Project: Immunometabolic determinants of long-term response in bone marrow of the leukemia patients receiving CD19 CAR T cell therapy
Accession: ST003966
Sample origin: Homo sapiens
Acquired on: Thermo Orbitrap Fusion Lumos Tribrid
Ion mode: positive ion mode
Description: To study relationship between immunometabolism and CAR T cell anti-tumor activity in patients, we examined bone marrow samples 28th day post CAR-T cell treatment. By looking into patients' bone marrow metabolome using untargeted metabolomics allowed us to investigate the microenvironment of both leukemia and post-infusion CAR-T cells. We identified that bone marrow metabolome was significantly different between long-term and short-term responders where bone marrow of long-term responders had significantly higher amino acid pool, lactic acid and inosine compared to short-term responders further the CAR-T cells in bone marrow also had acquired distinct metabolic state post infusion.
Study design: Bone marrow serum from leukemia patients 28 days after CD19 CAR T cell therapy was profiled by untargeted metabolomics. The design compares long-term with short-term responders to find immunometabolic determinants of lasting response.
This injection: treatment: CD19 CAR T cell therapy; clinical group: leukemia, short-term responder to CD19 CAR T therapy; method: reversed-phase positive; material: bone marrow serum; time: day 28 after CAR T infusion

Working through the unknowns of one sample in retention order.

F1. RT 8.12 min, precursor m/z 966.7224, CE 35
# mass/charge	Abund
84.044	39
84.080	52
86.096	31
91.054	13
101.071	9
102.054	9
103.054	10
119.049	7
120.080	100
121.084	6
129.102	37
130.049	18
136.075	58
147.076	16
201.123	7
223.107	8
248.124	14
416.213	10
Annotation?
Low-mass fragments fit 147.076 C5H11N2O3+, 136.075 C8H10NO+, 130.049 C5H8NO3+, 129.102 C6H13N2O+, 120.080 C8H10N+, 103.054 C8H7+, 102.054 C4H8NO2+, 101.071 C4H9N2O+, 91.054 C7H7+, 86.096 C5H12N+, 84.080 C5H10N+, 84.044 C4H6NO+. Commonly read as 136.075 (tyrosine immonium), 120.080 (phenylalanine immonium), 86.096 (leucine or isoleucine immonium), though other structures fit. No confident formula. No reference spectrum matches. The spectrum may be mixed.

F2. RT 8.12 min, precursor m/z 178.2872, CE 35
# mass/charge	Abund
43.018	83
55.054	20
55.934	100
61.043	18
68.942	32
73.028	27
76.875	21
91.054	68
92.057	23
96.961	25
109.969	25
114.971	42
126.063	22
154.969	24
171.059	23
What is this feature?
No confident formula. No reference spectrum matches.

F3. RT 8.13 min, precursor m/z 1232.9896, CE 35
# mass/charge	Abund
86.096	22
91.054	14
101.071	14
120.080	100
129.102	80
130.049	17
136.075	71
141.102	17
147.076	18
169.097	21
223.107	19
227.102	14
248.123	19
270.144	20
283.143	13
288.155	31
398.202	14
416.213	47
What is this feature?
Low-mass fragments fit 169.097 C8H13N2O2+, 147.076 C5H11N2O3+, 141.102 C7H13N2O+, 136.075 C8H10NO+, 130.049 C5H8NO3+, 129.102 C6H13N2O+, 120.080 C8H10N+, 101.071 C4H9N2O+, 91.054 C7H7+, 86.096 C5H12N+. Commonly read as 136.075 (tyrosine immonium), 120.080 (phenylalanine immonium), 86.096 (leucine or isoleucine immonium), though other structures fit. No confident formula. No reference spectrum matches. The spectrum may be mixed.

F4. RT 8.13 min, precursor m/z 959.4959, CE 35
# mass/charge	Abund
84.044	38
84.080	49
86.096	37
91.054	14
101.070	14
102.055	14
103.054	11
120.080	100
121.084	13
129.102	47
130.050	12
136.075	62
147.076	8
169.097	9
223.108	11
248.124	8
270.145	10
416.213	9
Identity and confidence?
Low-mass fragments fit 169.097 C8H13N2O2+, 147.076 C5H11N2O3+, 136.075 C8H10NO+, 130.050 C5H8NO3+, 129.102 C6H13N2O+, 120.080 C8H10N+, 103.054 C8H7+, 102.055 C4H8NO2+, 101.070 C4H9N2O+, 91.054 C7H7+, 86.096 C5H12N+, 84.080 C5H10N+, 84.044 C4H6NO+. Commonly read as 136.075 (tyrosine immonium), 120.080 (phenylalanine immonium), 86.096 (leucine or isoleucine immonium), though other structures fit. No confident formula. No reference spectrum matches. The spectrum may be mixed.

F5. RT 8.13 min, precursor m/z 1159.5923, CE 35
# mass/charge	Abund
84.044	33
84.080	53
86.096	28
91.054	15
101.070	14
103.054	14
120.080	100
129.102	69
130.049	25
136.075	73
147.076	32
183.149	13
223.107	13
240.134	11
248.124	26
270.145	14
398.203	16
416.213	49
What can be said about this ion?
Low-mass fragments fit 147.076 C5H11N2O3+, 136.075 C8H10NO+, 130.049 C5H8NO3+, 129.102 C6H13N2O+, 120.080 C8H10N+, 103.054 C8H7+, 101.070 C4H9N2O+, 91.054 C7H7+, 86.096 C5H12N+, 84.080 C5H10N+, 84.044 C4H6NO+. Commonly read as 136.075 (tyrosine immonium), 120.080 (phenylalanine immonium), 91.054 (benzyl or tropylium), though other structures fit. No confident formula. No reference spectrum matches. The spectrum may be mixed.

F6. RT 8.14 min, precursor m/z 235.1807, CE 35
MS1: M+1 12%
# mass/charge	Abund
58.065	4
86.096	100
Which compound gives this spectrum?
Ion C14H23N2O+, likely [M+H]+ of C14H22N2O; structure open.
Peak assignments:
m/z 86.096 C5H12N+

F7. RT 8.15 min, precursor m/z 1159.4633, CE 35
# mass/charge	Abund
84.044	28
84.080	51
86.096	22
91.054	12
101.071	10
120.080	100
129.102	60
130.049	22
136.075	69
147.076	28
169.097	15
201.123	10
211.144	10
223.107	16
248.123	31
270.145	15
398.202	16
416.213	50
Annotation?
Reads as multiply charged ion. Another ion of the same compound would help confirm this.

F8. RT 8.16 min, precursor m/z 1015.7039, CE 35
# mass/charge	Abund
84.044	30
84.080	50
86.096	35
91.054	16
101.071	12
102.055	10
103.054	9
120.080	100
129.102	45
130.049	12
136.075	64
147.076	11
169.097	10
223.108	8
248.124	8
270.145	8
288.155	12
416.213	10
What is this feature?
Low-mass fragments fit 169.097 C8H13N2O2+, 147.076 C5H11N2O3+, 136.075 C8H10NO+, 130.049 C5H8NO3+, 129.102 C6H13N2O+, 120.080 C8H10N+, 103.054 C8H7+, 102.055 C4H8NO2+, 101.071 C4H9N2O+, 91.054 C7H7+, 86.096 C5H12N+, 84.080 C5H10N+, 84.044 C4H6NO+. Commonly read as 136.075 (tyrosine immonium), 120.080 (phenylalanine immonium), 91.054 (benzyl or tropylium), though other structures fit. No confident formula. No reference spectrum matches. The spectrum may be mixed.
